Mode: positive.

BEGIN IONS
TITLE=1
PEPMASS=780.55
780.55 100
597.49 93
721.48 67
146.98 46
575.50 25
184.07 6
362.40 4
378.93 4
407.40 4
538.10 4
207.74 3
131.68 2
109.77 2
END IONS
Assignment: A weak lead: PC 34:2, C42H80NO8P, [M+Na]+. This ion alone may not settle the call. RT = 443 s

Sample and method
Mass spectrometer: Orbitrap Fusion
Run type: standard
Method: Orbitrap Fusion
Material: vitamin B12 (cobalamin)
Dataset: Microcystis cobalamin chemotyping
